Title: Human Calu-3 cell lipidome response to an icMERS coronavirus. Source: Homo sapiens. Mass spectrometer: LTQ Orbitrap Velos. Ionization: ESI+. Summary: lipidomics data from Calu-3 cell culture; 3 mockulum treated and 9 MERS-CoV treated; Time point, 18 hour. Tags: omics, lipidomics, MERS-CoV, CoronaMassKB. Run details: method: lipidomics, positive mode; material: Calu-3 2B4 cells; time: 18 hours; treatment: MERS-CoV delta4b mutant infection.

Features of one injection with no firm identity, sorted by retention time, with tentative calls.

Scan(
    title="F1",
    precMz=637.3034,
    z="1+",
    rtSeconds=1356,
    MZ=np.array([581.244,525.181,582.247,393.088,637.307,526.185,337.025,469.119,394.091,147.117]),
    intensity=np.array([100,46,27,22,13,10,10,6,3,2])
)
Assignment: Ion formula probably C33H51O8P2+. (p = 0.58).
Candidates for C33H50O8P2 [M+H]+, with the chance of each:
  CC(C)(C)c1ccc(OP2(=O)OCC3(CO2)COP(=O)(Oc2ccc(C(C)(C)C)cc2C(C)(C)C)OC3)c(C(C)(C)C)c1 (0.29)
  not listed (0.71)
Peak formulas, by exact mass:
  393.088 C15H23O8P2+
  469.119 C21H27O8P2+
  525.181 C25H35O8P2+
  581.244 C29H43O8P2+ (loss of C4H8)
  637.307 C33H51O8P2+ (precursor)

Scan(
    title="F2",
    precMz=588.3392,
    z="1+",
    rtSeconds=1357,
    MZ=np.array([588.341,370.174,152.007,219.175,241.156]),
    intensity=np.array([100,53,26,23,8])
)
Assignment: Likely CC(C)(C)c1cc(Cn2c(=O)[nH]c(=O)n(Cc3cc(C(C)(C)C)c(O)c(C(C)(C)C)c3)c2=O)cc(C(C)(C)C)c1O (C33H47N3O5, [M+Na]+). Class: Benzene and substituted derivatives. (p = 0.75).
Candidates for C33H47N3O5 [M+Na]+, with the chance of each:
  CC(C)(C)c1cc(Cn2c(=O)[nH]c(=O)n(Cc3cc(C(C)(C)C)c(O)c(C(C)(C)C)c3)c2=O)cc(C(C)(C)C)c1O (0.75)
  not listed (0.25)
Peak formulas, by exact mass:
  152.007 C3H3N3NaO3+
  219.175 C15H23O+
  241.156 C15H22NaO+
  370.174 C18H25N3NaO4+
  588.341 C33H47N3NaO5+ (precursor)

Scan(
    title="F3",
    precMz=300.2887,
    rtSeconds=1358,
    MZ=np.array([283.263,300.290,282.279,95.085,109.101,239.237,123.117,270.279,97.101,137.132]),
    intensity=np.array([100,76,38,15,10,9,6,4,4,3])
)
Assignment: [M+H]+ of C18H37NO2; probably Palmitoylethanolamide, CCCCCCCCCCCCCCCC(=O)NCCO or a near isomer. Class: Organonitrogen compounds. (p = 0.74).
Candidates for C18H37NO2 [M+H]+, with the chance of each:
  Palmitoylethanolamide, CCCCCCCCCCCCCCCC(=O)NCCO (0.74)
  2-aminoethyl hexadecanoate, CCCCCCCCCCCCCCCC(=O)OCCN (0.04)
  not listed (0.22)
Peak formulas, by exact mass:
  95.085 C7H11+
  109.101 C8H13+
  123.117 C9H15+
  239.237 C16H31O+ (loss of C2H7NO)
  270.279 C17H36NO+ (loss of CH2O)
  282.279 C18H36NO+ (loss of H2O)
  283.263 C18H35O2+ (loss of NH3)
  300.290 C18H38NO2+ (precursor)

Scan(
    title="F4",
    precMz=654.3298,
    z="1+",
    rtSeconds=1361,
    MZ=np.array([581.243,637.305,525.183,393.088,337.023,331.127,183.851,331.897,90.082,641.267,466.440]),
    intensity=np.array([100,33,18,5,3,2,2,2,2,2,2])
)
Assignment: Ion formula probably C33H54NO8P2+. (p = 0.58).
Candidates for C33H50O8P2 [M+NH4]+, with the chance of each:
  CC(C)(C)c1ccc(OP2(=O)OCC3(CO2)COP(=O)(Oc2ccc(C(C)(C)C)cc2C(C)(C)C)OC3)c(C(C)(C)C)c1 (0.33)
  not listed (0.67)
Peak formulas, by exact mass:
  393.088 C15H23O8P2+
  525.183 C25H35O8P2+
  581.243 C29H43O8P2+ (loss of C4H11N)
  637.305 C33H51O8P2+ (loss of NH3)

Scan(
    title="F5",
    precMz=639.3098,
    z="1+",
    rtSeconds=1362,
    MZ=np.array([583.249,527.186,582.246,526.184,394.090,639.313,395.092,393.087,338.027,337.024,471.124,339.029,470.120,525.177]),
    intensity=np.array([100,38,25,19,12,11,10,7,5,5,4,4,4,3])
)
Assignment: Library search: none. Candidate ion formulas, none certain: C31H47N2O12+ (score 0.14, explains 67%). Mass differences fit C4H8 to 583.249.

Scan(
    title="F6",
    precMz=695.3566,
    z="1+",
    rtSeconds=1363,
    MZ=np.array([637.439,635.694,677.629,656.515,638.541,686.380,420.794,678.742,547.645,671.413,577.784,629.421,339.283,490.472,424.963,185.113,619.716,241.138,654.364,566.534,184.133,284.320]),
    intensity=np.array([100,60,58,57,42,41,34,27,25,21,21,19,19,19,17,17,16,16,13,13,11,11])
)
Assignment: Ion formula probably C35H57N2O8P2+. This ion alone may not settle the call. Much of the strong signal is not assigned to this ion.

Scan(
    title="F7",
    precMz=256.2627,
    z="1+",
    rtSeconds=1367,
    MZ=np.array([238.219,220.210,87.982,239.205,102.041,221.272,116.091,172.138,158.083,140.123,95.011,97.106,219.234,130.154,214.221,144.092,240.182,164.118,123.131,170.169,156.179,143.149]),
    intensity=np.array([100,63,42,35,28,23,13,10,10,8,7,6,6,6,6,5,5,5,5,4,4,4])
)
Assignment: Ion formula probably C16H34NO+. A better scan would help confirm this. Much of the strong signal is not assigned to this ion.

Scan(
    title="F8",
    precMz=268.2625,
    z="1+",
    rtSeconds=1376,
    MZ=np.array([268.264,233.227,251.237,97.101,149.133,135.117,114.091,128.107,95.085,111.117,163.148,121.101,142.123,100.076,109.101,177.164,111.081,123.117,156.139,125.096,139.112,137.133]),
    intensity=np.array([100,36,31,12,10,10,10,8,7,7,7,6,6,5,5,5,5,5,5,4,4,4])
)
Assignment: Tentatively the lipid FA 17:1 amide (C17H33NO, [M+H]+). (p = 0.55).
Peak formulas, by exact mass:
  95.085 C7H11+
  97.101 C7H13+
  100.076 C5H10NO+
  109.101 C8H13+
  111.081 C7H11O+
  111.117 C8H15+
  114.091 C6H12NO+
  121.101 C9H13+
  123.117 C9H15+
  125.096 C8H13O+
  128.107 C7H14NO+
  135.117 C10H15+
  137.133 C10H17+
  139.112 C9H15O+
  142.123 C8H16NO+
  156.139 C9H18NO+
  233.227 C17H29+ (loss of H2O + NH3)
  251.237 C17H31O+ (loss of NH3)
  268.264 C17H34NO+ (precursor)

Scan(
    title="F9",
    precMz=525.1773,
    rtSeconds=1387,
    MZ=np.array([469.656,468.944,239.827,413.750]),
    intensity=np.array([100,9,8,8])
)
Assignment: Ion formula probably C29H25F4N2O3+. Much of the strong signal is not assigned to this ion.

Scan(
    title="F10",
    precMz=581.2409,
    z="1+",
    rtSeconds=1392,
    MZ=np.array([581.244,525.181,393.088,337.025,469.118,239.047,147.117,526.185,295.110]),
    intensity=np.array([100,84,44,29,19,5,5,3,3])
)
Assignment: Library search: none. No formula scored well. Mass differences fit C4H8 to 525.181. Small ions: 147.117 C11H15+.

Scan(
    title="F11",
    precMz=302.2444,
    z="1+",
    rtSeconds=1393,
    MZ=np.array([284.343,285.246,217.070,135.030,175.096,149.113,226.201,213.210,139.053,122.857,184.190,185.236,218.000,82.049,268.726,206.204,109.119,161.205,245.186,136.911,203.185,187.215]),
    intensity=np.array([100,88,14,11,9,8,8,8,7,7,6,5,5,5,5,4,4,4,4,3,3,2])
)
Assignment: The ion is C18H33NNaO+. This ion alone may not settle the call. Much of the strong signal is not assigned to this ion.

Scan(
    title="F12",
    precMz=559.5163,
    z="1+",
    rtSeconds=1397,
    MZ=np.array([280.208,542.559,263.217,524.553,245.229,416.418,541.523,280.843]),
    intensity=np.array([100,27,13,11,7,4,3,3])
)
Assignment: Ion formula probably C36H67N2O2+. A better scan would help confirm this.

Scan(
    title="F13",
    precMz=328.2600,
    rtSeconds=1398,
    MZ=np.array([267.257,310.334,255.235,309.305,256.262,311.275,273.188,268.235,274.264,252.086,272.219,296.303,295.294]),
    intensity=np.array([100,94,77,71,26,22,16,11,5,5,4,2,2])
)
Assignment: The ion is C20H35NNaO+. This ion alone may not settle the call. Much of the strong signal is not assigned to this ion.

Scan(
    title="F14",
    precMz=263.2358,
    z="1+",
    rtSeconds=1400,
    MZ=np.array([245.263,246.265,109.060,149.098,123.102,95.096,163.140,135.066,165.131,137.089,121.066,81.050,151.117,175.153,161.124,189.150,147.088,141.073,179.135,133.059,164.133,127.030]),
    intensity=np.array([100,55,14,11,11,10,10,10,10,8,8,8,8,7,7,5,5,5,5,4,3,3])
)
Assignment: The ion is C18H31O+. A better scan would help confirm this. Much of the strong signal is not assigned to this ion.

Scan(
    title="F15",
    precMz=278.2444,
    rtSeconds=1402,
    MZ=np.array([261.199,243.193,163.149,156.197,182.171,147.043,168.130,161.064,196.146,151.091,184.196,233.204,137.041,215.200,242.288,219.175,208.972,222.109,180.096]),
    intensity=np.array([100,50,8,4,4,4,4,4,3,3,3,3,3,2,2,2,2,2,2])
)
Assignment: Ion formula probably C16H33NNaO+. This ion alone may not settle the call. Much of the strong signal is not assigned to this ion.

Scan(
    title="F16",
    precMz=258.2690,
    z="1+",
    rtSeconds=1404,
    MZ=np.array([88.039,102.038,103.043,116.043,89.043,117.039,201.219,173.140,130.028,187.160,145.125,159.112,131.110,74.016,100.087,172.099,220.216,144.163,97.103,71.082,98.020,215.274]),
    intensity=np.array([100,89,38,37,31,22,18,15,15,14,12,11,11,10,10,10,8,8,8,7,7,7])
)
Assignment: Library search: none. No formula scored well.

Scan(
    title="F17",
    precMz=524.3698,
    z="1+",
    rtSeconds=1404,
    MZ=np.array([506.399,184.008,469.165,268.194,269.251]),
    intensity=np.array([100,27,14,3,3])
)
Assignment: Ion formula probably C26H55NO7P+. Much of the strong signal is not assigned to this ion.

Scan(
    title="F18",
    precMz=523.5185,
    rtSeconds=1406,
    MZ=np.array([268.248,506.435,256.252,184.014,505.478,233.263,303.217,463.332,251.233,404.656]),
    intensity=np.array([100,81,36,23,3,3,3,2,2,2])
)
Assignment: The ion is C33H67N2O2+. A better scan would help confirm this. Much of the strong signal is not assigned to this ion.

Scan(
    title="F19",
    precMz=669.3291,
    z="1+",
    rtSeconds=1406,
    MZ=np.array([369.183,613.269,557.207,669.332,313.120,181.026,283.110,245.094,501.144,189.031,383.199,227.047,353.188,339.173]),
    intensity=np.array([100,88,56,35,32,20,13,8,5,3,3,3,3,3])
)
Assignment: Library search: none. Candidate ion formulas, none certain: C41H46N2NaO5+ (score 0.14, explains 100%). Mass differences fit C4H8 to 613.269.

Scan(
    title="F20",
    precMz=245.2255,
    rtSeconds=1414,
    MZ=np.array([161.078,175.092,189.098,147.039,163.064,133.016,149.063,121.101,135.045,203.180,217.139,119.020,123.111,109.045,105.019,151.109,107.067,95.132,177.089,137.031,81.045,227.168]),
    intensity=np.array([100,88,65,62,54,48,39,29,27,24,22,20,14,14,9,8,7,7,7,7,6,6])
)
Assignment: The ion is C18H29+. A better scan would help confirm this. Much of the strong signal is not assigned to this ion.

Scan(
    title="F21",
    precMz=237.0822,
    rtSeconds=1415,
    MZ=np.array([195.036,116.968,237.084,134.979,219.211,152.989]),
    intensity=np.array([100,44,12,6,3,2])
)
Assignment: Probably not a sample metabolite as such: calcium adduct ion, CaC8H21O3S+. (p = 0.93)

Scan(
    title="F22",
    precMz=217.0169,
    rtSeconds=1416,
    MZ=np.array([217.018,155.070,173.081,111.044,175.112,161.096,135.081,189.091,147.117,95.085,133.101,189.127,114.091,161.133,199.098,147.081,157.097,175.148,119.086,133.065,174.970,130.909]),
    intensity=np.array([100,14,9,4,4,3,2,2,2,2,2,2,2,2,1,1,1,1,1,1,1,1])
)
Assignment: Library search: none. No formula scored well. Small ions: 111.044 C6H7O2+.
